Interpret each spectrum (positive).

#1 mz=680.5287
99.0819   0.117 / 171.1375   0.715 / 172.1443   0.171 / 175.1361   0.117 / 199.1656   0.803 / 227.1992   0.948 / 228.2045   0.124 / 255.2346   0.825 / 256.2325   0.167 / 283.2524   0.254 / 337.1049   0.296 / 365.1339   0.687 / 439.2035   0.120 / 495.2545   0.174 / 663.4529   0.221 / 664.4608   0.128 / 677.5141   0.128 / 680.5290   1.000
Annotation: Composition C36H74NO10+; not identified further. A better scan would help confirm this. Eluted at 521 s.
Peak formulas, by exact mass: 99.0819 = C6H11O+; 171.1375 = C10H19O2+; 227.1992 = C14H27O2+; 255.2346 = C16H31O2+; 680.5290 = C36H74NO10+ precursor

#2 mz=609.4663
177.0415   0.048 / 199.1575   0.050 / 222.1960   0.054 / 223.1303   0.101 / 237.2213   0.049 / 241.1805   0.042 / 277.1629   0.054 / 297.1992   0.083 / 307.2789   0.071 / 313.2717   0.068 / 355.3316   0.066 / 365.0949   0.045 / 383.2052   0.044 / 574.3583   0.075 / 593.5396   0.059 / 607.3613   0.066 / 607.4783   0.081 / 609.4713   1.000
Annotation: Best ion formula, uncertain: C34H66NaO7+. This ion alone may not settle the call. Eluted at 578 s.

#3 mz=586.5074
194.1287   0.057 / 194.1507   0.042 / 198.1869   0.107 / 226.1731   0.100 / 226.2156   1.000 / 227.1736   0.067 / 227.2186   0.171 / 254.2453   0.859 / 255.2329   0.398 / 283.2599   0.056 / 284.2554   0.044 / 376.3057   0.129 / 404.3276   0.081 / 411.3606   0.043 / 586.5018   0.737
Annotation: Likely formula C34H67NO6 ([M+H]+, ion C34H68NO6+). Eluted at 541 s.
Peak formulas, by exact mass: 198.1869 = C12H24NO+; 226.2156 = C14H28NO+; 254.2453 = C16H32NO+; 255.2329 = C16H31O2+; 283.2599 = C18H35O2+; 284.2554 = C17H34NO2+; 376.3057 = C20H42NO5+; 586.5018 = C34H68NO6+ precursor

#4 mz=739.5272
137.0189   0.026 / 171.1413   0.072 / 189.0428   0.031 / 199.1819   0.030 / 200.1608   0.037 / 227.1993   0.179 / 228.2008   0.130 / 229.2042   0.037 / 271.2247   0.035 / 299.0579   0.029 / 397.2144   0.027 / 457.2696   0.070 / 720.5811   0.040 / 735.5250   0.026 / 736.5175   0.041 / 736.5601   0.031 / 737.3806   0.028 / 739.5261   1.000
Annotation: Best ion formula, uncertain: C40H76NaO10+. This ion alone may not settle the call. Eluted at 547 s.

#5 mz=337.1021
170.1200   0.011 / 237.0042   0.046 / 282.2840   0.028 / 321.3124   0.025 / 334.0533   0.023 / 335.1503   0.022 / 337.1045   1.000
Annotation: Best ion formula, uncertain: C18H18NaO5+. This ion alone may not settle the call. Eluted at 582 s.

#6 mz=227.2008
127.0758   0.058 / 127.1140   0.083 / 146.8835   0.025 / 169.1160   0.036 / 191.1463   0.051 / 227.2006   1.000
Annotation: Best ion formula, uncertain: C14H27O2+. Eluted at 542 s.

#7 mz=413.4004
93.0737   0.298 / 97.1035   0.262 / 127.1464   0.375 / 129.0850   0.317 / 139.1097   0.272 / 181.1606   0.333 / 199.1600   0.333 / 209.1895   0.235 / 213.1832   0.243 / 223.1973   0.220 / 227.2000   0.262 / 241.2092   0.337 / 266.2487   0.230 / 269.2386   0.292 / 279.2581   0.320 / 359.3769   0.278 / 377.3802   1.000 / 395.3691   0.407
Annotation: Mass differences fit 2 H2O to 377.3802. Small ions: 127.1464 C9H19+. No formula scored well. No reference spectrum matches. Eluted at 520 s.

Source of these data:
Source given for the study: environmental samples
Mass spectrometer: maXis
Material: soil swab near human cadaver
Setting: temperate forest facility
Method: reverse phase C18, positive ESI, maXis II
Treatment: cadaver decomposition
Project: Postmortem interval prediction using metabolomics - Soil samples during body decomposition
